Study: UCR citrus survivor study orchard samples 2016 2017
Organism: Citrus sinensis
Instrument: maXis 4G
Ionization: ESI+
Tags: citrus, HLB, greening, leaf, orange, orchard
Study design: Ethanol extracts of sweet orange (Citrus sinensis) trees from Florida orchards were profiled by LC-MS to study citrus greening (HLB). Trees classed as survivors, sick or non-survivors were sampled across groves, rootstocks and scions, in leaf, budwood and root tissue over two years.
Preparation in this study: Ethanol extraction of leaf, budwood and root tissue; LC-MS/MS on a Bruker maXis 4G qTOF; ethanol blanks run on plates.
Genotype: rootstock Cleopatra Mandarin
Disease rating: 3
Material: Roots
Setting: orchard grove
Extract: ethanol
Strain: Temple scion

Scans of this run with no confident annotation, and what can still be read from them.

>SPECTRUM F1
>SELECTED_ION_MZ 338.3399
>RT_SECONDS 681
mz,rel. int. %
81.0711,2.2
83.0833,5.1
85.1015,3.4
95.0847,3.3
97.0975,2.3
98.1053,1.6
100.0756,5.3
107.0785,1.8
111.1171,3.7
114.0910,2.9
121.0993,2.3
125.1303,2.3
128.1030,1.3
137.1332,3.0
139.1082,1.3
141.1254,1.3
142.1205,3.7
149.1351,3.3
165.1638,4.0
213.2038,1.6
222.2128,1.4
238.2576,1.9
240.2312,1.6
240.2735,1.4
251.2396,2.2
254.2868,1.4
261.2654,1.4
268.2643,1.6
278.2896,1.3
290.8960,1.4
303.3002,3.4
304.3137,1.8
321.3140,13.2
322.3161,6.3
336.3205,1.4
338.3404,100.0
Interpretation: Likely the lipid FA 22:1 amide (C22H43NO, [M+H]+).

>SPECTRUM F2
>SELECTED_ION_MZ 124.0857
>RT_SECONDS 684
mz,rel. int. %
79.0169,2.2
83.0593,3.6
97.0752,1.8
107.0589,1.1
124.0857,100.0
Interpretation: Composition C6H10N3+; not identified further. This scan alone may not settle the call. (p = 0.93).
Assigned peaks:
  83.0593 C4H7N2+
  97.0752 C5H9N2+
  107.0589 C6H7N2+
  124.0857 precursor

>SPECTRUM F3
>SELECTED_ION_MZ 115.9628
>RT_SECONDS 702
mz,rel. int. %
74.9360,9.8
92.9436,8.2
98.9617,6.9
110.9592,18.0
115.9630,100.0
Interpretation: Likely inorganic or metal-containing ion. This scan alone may not settle the call. (p = 0.75)

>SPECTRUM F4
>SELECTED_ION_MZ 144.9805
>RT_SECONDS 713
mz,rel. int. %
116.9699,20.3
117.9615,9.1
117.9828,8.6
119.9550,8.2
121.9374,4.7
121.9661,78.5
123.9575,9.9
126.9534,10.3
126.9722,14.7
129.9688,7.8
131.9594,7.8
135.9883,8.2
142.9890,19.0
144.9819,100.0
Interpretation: Tentative composition C2H7ClO3P+. This scan alone may not settle the call. Much of the strong signal is not assigned to this ion.

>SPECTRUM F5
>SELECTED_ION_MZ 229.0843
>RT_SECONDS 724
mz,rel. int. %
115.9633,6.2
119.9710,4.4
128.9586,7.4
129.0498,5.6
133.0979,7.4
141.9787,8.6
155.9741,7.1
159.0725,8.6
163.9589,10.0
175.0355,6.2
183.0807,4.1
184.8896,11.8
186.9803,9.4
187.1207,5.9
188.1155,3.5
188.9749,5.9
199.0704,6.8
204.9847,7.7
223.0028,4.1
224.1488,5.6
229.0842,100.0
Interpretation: Composition C14H13O3+; not identified further. This scan alone may not settle the call.

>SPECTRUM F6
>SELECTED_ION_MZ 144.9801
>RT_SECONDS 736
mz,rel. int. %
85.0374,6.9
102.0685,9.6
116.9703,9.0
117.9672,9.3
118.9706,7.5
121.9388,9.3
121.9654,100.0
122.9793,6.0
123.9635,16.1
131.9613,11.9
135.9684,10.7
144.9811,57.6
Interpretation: Likely inorganic or metal-containing ion. (p = 0.80)

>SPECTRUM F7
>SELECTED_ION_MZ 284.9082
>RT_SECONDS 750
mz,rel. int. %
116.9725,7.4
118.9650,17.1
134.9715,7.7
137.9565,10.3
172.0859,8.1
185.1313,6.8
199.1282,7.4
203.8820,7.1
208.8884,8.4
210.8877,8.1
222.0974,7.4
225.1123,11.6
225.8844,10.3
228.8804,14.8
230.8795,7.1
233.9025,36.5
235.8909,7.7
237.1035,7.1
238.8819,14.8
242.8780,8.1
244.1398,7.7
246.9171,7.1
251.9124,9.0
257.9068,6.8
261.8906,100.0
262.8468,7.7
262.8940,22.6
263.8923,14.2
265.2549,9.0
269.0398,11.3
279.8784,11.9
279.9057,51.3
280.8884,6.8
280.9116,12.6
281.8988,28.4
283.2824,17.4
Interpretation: Likely inorganic or metal-containing ion. This scan alone may not settle the call. (p = 0.53)

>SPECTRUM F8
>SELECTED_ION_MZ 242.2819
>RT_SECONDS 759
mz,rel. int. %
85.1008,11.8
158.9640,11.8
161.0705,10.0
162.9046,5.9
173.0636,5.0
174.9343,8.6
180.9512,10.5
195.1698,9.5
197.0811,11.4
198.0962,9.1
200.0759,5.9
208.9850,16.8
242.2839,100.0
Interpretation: Tentative composition C16H36N+. This scan alone may not settle the call.

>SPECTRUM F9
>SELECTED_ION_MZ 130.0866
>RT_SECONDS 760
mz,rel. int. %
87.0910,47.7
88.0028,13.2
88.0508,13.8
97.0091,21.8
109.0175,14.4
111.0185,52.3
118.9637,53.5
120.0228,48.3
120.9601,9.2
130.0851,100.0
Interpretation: Tentative composition C6H12NO2+. Much of the strong signal is not assigned to this ion.

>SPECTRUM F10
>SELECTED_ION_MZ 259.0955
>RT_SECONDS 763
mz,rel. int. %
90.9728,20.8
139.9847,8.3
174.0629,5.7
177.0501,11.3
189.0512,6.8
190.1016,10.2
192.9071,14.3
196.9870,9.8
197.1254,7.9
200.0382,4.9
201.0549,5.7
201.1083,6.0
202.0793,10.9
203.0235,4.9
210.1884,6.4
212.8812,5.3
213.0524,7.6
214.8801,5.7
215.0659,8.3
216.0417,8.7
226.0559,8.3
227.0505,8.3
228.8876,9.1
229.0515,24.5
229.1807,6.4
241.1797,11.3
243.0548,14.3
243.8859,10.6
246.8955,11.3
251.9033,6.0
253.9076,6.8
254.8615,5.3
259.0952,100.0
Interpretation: Tentative composition C15H15O4+. This scan alone may not settle the call.

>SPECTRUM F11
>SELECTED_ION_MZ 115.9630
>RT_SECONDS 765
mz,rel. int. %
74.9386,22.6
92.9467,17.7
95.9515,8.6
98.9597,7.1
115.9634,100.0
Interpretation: Likely inorganic or metal-containing ion. This scan alone may not settle the call. (p = 0.77)

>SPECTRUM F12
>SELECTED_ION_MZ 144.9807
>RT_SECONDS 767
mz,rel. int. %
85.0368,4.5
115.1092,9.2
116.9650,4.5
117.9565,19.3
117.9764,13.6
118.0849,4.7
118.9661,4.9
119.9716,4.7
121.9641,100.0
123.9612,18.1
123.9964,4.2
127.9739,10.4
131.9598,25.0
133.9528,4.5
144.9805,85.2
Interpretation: Likely inorganic or metal-containing ion. (p = 0.80)

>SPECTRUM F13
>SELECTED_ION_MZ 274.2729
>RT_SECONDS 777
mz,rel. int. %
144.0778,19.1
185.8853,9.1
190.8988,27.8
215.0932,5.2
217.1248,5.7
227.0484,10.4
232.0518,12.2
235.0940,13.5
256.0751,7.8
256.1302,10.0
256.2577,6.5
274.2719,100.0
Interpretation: Tentative composition C16H36NO2+. This scan alone may not settle the call.

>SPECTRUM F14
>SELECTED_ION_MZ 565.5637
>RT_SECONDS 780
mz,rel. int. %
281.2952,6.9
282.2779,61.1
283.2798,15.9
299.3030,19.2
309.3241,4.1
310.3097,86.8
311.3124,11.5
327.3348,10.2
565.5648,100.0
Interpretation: Likely N-[2-(hexadecanoylamino)ethyl]octadecanamide, CCCCCCCCCCCCCCCCCC(=O)NCCNC(=O)CCCCCCCCCCCCCCC or a close isomer (C36H72N2O2, [M+H]+). Class: Fatty Acyls. (p = 0.73).
Assigned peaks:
  281.2952 C18H37N2+
  282.2779 C18H36NO+
  299.3030 C18H39N2O+
  309.3241 C20H41N2+
  310.3097 C20H40NO+
  327.3348 C20H43N2O+
  565.5648 precursor
Chance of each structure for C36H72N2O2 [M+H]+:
  N-[2-(hexadecanoylamino)ethyl]octadecanamide, CCCCCCCCCCCCCCCCCC(=O)NCCNC(=O)CCCCCCCCCCCCCCC (0.73)
  something else (0.27)

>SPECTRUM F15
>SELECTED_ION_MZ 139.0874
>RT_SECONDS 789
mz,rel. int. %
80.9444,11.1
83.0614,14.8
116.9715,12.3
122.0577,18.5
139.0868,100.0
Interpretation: Tentative composition C7H11N2O+. This scan alone may not settle the call.

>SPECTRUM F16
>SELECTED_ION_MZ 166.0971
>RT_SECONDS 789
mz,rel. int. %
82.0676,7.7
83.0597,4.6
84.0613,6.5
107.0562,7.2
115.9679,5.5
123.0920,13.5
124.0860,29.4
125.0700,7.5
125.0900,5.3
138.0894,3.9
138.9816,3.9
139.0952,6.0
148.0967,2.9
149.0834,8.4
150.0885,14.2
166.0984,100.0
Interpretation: Composition C8H12N3O+; not identified further. This scan alone may not settle the call.
